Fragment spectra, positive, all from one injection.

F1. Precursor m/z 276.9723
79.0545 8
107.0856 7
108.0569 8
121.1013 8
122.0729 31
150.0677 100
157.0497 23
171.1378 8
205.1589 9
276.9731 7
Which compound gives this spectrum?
Unassigned. It comes off at 7.8 min.

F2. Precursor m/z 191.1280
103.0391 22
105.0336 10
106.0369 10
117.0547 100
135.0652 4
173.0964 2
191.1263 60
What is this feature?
Ranked ion formulas (unconfirmed): C9H19O4+, score 0.88. If right, neutral C9H18O4, [M+H]+. Assuming C9H19O4+: peaks explained: 117.0547 C5H9O3+, 103.0391 C4H7O3+. It comes off at 7.2 min.

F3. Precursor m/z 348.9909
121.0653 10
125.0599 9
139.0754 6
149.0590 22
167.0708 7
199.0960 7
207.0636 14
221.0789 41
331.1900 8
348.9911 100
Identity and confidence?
Best ion formula, uncertain: C9H18Cl3NaO4P+. The call may need more than this one scan. It comes off at 7.8 min.

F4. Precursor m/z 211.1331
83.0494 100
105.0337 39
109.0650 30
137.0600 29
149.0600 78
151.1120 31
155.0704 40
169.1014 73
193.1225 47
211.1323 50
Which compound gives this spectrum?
Neutral losses: H2O to 193.1225, C4H8 to 155.0704, C2H4O2 to 151.1120. Small ions: 155.0704 C8H11O3+, 151.1120 C10H15O+, 137.0600 C8H9O2+, 109.0650 C7H9O+, 83.0494 C5H7O+. It comes off at 7.8 min.

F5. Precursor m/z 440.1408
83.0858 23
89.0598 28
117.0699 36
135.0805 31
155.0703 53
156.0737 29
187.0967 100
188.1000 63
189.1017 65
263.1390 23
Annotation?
Small ions: 155.0703 C8H11O3+, 135.0805 C9H11O+, 117.0699 C9H9+, 89.0598 C4H9O2+, 83.0858 C6H11+. It comes off at 7.2 min.

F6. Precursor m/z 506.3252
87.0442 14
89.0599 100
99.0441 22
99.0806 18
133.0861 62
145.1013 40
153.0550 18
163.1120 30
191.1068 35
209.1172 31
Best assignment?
Ranked ion formulas (unconfirmed): C25H49NO7P+, score 0.56. If right, neutral C25H48NO7P, [M+H]+. Assuming C25H49NO7P+: fragment formulas: 209.1172 C12H17O3+, 191.1068 C12H15O2+, 163.1120 C11H15O+, 153.0550 C8H9O3+, 145.1013 C11H13+, 99.0806 C6H11O+, 99.0441 C5H7O2+, 87.0442 C4H7O2+. It comes off at 7.4 min.

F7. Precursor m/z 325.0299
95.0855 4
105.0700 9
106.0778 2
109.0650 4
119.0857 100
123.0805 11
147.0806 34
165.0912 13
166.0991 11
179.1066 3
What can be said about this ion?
Small ions: 123.0805 C8H11O+, 119.0857 C9H11+, 105.0700 C8H9+. Ranked ion formulas (unconfirmed): C15H14ClO4S+, score 0.13. It comes off at 7.2 min.

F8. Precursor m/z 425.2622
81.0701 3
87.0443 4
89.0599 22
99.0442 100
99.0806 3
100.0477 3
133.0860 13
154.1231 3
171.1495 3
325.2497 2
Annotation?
Small ions: 133.0860 C6H13O3+, 99.0442 C5H7O2+, 89.0599 C4H9O2+. Ranked ion formulas (unconfirmed): C20H38N2NaO6+, score 0.12. It comes off at 8.5 min.

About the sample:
Source given for the study: environmental samples
Mass spectrometer: Q Exactive
Run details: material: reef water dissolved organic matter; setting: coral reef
Dataset: Moorea2021 Diel PearlJam Recharge
Tags: Coral reefs, DOM
